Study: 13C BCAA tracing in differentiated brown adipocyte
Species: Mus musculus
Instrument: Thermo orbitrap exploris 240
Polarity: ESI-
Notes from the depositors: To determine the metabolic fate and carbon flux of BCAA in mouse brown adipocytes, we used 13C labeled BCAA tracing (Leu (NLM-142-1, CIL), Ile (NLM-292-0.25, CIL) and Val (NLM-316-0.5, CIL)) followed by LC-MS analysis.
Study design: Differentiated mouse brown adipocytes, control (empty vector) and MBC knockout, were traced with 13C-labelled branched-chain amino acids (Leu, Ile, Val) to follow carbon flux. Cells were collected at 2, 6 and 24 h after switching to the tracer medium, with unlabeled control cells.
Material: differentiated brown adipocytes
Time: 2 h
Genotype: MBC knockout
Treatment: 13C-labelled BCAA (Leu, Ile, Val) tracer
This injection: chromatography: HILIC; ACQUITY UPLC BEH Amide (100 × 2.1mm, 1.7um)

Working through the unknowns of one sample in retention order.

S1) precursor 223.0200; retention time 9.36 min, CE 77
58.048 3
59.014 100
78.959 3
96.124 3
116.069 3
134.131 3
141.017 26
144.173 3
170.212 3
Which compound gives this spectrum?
Probably not a sample metabolite as such: salt cluster ion, C6H9O6Na2-. Confidence 0.97.

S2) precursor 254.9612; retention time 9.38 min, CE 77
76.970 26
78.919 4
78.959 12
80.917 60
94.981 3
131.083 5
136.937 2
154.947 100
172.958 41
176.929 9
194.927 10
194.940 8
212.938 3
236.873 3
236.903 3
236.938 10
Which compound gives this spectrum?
Reads as inorganic or metal-containing ion. Confidence 0.80. The spectrum may be mixed.

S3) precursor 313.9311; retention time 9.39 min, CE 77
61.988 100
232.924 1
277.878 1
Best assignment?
Reads as inorganic or metal-containing ion. Confidence 0.80.

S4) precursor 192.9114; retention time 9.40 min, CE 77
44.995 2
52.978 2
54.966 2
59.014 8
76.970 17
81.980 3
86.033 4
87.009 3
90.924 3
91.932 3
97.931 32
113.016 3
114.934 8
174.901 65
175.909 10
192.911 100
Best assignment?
Reads as inorganic or metal-containing ion. Confidence 0.80.

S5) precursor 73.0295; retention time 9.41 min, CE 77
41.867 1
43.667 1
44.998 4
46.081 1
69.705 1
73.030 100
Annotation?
The ion is C3H5O2-. This scan alone may not settle the call. Confidence 0.98.
Peak assignments: 44.998: CHO2- (loss of C2H4) | 73.030: C3H5O2- precursor
Structure candidates for C3H6O2 [M-H]-, most likely first: propionate, CCC(=O)O (26%) | none of these (74%)

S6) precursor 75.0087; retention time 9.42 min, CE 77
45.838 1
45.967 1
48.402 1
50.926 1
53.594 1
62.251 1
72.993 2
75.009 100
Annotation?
Likely formula C2H4O3 ([M-H]-, ion C2H3O3-).

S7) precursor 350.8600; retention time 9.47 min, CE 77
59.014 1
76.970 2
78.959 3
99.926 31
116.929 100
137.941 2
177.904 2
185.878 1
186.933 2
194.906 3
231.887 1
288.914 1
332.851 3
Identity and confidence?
Reads as inorganic or metal-containing ion. Confidence 0.80.

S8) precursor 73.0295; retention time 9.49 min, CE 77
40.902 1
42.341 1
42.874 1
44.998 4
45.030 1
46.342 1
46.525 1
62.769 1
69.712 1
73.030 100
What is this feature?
The ion is C3H5O2-. This scan alone may not settle the call.

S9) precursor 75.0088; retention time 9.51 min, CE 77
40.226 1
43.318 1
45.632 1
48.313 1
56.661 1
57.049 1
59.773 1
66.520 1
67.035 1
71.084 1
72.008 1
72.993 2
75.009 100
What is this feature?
Likely formula C2H4O3 ([M-H]-, ion C2H3O3-).

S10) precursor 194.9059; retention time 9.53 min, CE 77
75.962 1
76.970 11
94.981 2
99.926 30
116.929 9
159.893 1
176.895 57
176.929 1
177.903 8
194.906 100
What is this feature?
Reads as inorganic or metal-containing ion. Confidence 0.80.

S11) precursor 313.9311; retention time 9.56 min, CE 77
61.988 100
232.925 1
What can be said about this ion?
Reads as inorganic or metal-containing ion. Confidence 0.80.

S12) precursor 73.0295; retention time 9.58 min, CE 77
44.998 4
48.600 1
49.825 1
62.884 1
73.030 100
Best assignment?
The ion is C3H5O2-. Possibly formed in the source. Confidence 0.99.
Peak assignments: 44.998: CHO2- (loss of C2H4) | 73.030: C3H5O2- precursor

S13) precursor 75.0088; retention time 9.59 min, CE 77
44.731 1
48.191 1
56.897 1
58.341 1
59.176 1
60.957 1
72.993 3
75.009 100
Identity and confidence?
Likely formula C2H4O3 ([M-H]-, ion C2H3O3-).

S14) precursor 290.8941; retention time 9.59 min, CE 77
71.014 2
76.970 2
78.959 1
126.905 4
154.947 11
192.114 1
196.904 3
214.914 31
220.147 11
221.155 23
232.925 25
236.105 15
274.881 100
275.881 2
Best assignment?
Reads as inorganic or metal-containing ion. Confidence 0.80.

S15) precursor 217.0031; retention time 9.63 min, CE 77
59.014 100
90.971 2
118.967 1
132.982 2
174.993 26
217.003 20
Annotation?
Precursor loses C2H2O to 174.993. Small ions: 59.014 C2H3O2-. Candidate ion formulas, none certain: C4H11O6P2- (score 0.08, explains 61%).
